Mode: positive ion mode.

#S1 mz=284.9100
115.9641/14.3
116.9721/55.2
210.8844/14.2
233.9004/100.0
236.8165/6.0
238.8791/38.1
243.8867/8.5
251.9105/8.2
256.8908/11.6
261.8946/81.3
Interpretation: Likely inorganic or metal-containing ion. (p = 0.80). tR 583 s.

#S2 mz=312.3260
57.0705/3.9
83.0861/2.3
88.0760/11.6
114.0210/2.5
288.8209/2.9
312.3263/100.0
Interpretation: Ion C20H42NO+, likely [M+H]+ of C20H41NO; structure open. (p = 0.89). tR 538 s.
Structure candidates for C20H41NO [M+H]+, most likely first: 4-hexadecylmorpholine, CCCCCCCCCCCCCCCCN1CCOCC1 0.40 | Icosanamide, CCCCCCCCCCCCCCCCCCCC(N)=O 0.07 | 4-(8-methylpentadecan-8-yl)morpholine, CCCCCCCC(C)(CCCCCCC)N1CCOCC1 0.03 | other 0.50
Peak assignments: 312.3263 C20H42NO+ precursor | 88.0760 C4H10NO+ | 83.0861 C6H11+ | 57.0705 C4H9+

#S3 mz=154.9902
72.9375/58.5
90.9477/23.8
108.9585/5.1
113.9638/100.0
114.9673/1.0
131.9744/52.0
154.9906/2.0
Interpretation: Likely inorganic or metal-containing ion. (p = 0.80). tR 552 s.

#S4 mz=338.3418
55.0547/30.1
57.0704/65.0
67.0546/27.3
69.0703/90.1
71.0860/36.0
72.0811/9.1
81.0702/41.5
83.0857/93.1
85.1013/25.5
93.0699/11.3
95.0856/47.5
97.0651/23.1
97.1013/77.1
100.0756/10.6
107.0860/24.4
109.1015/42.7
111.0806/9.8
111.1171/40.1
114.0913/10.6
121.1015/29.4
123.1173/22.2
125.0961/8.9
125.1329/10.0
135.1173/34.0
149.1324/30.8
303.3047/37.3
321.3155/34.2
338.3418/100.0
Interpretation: Ion C22H44NO+, likely [M+H]+ of C22H43NO; structure open. Class: Fatty Acyls. (p = 0.93). tR 538 s.
Peak assignments: 338.3418 C22H44NO+ precursor | 321.3155 C22H41O+ (NH3 lost) | 303.3047 C22H39+ (H2O + NH3 lost) | 149.1324 C11H17+ | 135.1173 C10H15+ | 125.1329 C9H17+ | 125.0961 C8H13O+ | 123.1173 C9H15+ | 121.1015 C9H13+ | 114.0913 C6H12NO+ | 111.1171 C8H15+ | 111.0806 C7H11O+ | 109.1015 C8H13+ | 107.0860 C8H11+ | 100.0756 C5H10NO+ | 97.1013 C7H13+ | 97.0651 C6H9O+ | 95.0856 C7H11+ | 93.0699 C7H9+ | 85.1013 C6H13+ | 83.0857 C6H11+ | 81.0702 C6H9+ | 72.0811 C4H10N+ | 71.0860 C5H11+ | 69.0703 C5H9+ | 67.0546 C5H7+ | 57.0704 C4H9+ | 55.0547 C4H7+

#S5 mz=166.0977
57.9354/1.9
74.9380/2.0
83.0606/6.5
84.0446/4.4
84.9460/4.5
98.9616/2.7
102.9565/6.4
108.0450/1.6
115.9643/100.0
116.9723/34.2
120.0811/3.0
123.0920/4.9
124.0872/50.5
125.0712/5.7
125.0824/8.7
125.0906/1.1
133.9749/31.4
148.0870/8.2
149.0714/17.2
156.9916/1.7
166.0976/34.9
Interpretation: Composition C8H12N3O+; not identified further. This scan alone may not settle the call. Much of the strong signal is not assigned to this ion. tR 704 s.

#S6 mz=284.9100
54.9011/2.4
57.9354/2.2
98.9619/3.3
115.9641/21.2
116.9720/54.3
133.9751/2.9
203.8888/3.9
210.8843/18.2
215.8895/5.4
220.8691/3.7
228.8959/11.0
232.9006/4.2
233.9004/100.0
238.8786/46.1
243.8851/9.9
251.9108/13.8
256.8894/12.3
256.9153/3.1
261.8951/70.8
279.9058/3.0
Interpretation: Likely inorganic or metal-containing ion. (p = 0.80). tR 549 s.

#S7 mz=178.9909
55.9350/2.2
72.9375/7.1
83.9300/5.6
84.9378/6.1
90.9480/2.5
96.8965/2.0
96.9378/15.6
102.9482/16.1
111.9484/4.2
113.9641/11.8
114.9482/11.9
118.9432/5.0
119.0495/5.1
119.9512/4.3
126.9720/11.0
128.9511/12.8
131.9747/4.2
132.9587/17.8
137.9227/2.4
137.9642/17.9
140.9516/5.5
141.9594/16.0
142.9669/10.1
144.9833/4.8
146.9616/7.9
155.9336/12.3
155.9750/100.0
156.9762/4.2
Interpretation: Likely inorganic or metal-containing ion. (p = 0.80). tR 530 s.

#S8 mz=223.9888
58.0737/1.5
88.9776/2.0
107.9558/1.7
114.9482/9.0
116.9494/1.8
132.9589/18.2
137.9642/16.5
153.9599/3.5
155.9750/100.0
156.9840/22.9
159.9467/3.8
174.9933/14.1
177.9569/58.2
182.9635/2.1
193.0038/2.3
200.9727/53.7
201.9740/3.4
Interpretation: Likely inorganic or metal-containing ion. (p = 0.80). tR 705 s.

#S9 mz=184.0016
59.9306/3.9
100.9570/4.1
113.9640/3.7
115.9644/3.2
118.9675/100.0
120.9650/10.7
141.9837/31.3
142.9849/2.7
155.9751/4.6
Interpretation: Likely inorganic or metal-containing ion. (p = 0.80). tR 574 s.

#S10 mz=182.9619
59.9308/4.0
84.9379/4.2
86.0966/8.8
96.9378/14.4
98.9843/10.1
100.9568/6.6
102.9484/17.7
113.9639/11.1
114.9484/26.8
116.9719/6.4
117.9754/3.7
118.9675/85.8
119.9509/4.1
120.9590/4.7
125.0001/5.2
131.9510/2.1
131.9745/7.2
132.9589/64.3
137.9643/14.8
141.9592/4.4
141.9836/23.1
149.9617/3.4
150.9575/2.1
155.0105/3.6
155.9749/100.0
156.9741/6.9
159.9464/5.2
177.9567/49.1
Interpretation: Likely inorganic or metal-containing ion. (p = 0.80). tR 532 s.

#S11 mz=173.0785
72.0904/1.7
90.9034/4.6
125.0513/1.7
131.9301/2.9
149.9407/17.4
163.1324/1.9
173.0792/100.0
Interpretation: Ion formula probably C6H14NaO4+. tR 704 s.

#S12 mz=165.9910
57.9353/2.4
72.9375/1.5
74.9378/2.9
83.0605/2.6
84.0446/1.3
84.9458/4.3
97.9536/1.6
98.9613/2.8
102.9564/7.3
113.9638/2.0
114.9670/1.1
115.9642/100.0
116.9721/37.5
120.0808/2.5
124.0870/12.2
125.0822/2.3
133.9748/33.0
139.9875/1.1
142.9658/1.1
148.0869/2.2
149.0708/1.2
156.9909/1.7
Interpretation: Likely inorganic or metal-containing ion. (p = 0.80). tR 554 s.

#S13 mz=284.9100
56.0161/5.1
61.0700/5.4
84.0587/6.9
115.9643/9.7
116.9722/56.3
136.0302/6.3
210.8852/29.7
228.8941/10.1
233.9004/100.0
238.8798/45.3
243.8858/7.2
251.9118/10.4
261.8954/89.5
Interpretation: Likely inorganic or metal-containing ion. (p = 0.80). tR 676 s.

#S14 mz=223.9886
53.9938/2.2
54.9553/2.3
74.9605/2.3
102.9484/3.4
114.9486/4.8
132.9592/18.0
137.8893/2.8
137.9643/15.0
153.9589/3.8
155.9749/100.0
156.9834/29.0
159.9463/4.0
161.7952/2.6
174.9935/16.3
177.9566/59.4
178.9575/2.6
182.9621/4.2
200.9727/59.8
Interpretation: Likely inorganic or metal-containing ion. (p = 0.80). tR 531 s.

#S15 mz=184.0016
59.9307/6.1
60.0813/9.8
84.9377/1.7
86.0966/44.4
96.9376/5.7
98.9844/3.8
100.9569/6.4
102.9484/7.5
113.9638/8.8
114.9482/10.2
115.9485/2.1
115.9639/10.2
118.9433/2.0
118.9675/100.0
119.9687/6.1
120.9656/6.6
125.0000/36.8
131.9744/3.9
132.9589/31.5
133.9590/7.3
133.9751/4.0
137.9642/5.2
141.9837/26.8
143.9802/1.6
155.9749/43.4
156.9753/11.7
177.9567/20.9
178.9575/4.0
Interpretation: Likely inorganic or metal-containing ion. (p = 0.80). tR 544 s.

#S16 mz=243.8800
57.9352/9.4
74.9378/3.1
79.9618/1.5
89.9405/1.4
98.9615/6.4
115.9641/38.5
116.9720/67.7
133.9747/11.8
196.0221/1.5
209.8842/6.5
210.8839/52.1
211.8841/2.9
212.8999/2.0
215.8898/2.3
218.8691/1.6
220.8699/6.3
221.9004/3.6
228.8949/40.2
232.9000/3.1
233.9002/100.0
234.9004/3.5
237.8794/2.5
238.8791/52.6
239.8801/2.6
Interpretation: Likely inorganic or metal-containing ion. (p = 0.80). tR 538 s.

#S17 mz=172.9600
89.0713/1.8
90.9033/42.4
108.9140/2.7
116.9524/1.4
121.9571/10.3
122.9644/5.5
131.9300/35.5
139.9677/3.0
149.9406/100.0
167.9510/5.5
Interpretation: Likely inorganic or metal-containing ion. (p = 0.80). tR 539 s.

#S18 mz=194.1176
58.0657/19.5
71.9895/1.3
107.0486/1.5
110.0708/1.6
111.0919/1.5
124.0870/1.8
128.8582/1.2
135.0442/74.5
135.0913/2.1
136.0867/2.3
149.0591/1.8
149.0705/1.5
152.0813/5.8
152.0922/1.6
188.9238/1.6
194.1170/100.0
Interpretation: Ion C11H16NO2+, likely [M+H]+ of C11H15NO2; structure open. This scan alone may not settle the call. (p = 0.85). tR 543 s.
Structure candidates for C11H15NO2 [M+H]+, most likely first: 1,3-Benzodioxolylbutanamine, CCC(N)Cc1ccc2c(c1)OCO2 0.19 | 3-[[ethyl(methyl)amino]methyl]benzoic acid, CCN(C)Cc1cccc(C(=O)O)c1 0.05 | other 0.76
Peak assignments: 194.1170 C11H16NO2+ precursor | 135.0442 C8H7O2+ (C3H9N lost) | 58.0657 C3H8N+

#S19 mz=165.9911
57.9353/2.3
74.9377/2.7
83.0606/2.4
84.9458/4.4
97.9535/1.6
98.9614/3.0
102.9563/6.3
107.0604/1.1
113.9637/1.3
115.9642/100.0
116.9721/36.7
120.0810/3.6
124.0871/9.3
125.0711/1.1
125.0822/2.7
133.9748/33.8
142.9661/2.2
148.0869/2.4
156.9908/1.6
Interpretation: Likely inorganic or metal-containing ion. (p = 0.80). tR 524 s.

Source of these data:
Sample origin: Mus musculus
Acquired on: Q Exactive
Preparation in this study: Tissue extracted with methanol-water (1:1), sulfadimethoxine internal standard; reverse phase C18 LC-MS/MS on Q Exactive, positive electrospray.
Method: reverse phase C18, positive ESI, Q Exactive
Material: duodenum
Extract: methanol-water (1:1)
Title: ABX 3D Mouse Plates 1-16
Tags: 3DMouse
MassIVE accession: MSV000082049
